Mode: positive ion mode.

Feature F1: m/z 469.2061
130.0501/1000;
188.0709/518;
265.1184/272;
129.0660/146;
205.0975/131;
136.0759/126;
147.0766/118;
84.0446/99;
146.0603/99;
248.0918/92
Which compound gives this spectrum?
Tentative composition C24H29N4O6+. Class: Carboxylic acids and derivatives. tR 95 s.

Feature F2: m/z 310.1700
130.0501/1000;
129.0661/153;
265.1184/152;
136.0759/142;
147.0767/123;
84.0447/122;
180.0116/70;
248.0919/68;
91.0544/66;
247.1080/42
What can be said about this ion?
By mass alone: 136.0759 C8H10NO+, 91.0544 C7H7+, 84.0447 C4H6NO+. No formula scored well. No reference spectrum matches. tR 99 s.

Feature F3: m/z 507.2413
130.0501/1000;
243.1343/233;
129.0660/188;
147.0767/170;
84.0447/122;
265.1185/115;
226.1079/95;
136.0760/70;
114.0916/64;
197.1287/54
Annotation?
Tentative composition C22H36N4NaO8+. Another ion of the same compound would help confirm this. tR 99 s.

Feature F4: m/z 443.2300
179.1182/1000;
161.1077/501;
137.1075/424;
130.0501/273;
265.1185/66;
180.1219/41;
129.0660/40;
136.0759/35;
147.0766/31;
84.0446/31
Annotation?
By mass alone: 161.1077 C10H13N2+, 137.1075 C8H13N2+, 130.0501 C5H8NO3+. Formula candidates: C23H31N4O5+ (score 0.60, explains 98%). The first would be C23H30N4O5 as [M+H]+. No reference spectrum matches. tR 102 s.

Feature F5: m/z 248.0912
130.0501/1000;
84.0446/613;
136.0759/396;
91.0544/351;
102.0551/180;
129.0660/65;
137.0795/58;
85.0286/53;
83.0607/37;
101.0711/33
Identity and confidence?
[M+H-H2O]+ of C13H15NO5; a weak lead is N-Phenylacetylglutamic acid, O=C(O)CCC(NC(=O)Cc1ccccc1)C(=O)O or something close to it. tR 103 s.
Possible structures for C13H15NO5 [M+H-H2O]+ (probability): N-Phenylacetylglutamic acid, O=C(O)CCC(NC(=O)Cc1ccccc1)C(=O)O 0.45 | other 0.55

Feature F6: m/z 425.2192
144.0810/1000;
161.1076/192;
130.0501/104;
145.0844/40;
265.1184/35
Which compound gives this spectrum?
By mass alone: 161.1076 C10H13N2+, 144.0810 C10H10N+, 130.0501 C5H8NO3+. Formula candidates: C23H29N4O4+ (score 0.62, explains 100%). The first would be C23H28N4O4 as [M+H]+. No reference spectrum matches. tR 103 s.

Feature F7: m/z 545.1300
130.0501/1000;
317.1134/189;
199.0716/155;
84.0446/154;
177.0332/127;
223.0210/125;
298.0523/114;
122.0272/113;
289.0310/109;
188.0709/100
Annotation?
By mass alone: 130.0501 C5H8NO3+, 84.0446 C4H6NO+. No formula scored well. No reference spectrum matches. tR 104 s.

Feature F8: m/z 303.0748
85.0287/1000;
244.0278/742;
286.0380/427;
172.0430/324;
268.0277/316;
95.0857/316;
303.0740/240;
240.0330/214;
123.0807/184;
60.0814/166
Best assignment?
Composition C13H16KN2O4+; not identified further. Another ion of the same compound would help confirm this. tR 105 s.

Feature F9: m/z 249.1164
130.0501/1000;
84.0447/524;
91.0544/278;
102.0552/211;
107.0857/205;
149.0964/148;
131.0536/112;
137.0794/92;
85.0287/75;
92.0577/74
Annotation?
By mass alone: 107.0857 C8H11+, 91.0544 C7H7+, 85.0287 C4H5O2+. No formula scored well. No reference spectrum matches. tR 106 s.

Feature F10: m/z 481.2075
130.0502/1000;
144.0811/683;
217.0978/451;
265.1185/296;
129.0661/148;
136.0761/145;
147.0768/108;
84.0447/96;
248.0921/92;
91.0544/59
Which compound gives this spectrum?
Tentative composition C20H29N6O8+. Another ion of the same compound would help confirm this. tR 107 s.

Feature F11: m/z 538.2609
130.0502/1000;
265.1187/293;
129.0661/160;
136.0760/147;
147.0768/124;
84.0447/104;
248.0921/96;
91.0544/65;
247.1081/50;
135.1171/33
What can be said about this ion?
By mass alone: 147.0768 C5H11N2O3+, 136.0760 C8H10NO+, 130.0502 C5H8NO3+, 129.0661 C5H9N2O2+, 91.0544 C7H7+, 84.0447 C4H6NO+. No formula scored well. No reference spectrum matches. tR 107 s.

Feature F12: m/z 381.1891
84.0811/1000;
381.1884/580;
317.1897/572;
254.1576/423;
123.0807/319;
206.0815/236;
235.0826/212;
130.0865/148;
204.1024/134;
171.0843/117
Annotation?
By mass alone: 130.0865 C6H12NO2+, 123.0807 C8H11O+, 84.0811 C5H10N+. Formula candidates: C16H33N2O4S2+ (score 0.13, explains 100%). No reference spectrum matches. tR 108 s.

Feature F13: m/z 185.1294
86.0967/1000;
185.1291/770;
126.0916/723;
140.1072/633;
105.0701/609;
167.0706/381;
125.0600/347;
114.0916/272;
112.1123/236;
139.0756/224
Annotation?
Mass differences fit CH3NO to 140.1072. Fragment formulas: 140.1072 C8H14NO+, 126.0916 C7H12NO+, 125.0600 C7H9O2+, 114.0916 C6H12NO+, 105.0701 C8H9+, 86.0967 C5H12N+. Ion C9H17N2O2+, likely [M+H]+ of C9H16N2O2; structure open. tR 108 s.

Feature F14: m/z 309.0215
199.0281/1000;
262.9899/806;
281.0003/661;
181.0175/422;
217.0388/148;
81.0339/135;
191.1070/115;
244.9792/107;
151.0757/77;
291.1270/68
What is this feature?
Probably not a sample metabolite as such: calcium adduct ion, CaC11H13N2O4S+. tR 111 s.

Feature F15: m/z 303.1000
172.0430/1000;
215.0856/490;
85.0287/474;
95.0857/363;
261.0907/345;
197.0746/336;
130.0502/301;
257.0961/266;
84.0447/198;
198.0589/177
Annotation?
Mass differences fit C2H2O to 261.0907. Peaks explained: 215.0856 C9H15N2O2S+, 172.0430 C7H10NO2S+, 95.0857 C7H11+, 85.0287 C4H5O2+. Ion C12H19N2O5S+, likely [M+H]+ of C12H18N2O5S; structure open. Class: Carboxylic acids and derivatives. tR 111 s.

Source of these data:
Organism: Homo sapiens
Acquired on: Q Exactive
Clinical group: healthy
Extract: methanol
Method: C18 positive ESI, Q Exactive
Material: urine
Dataset: Amerindians UrbanizationGradient
Keywords: feces, urine, skin, urban
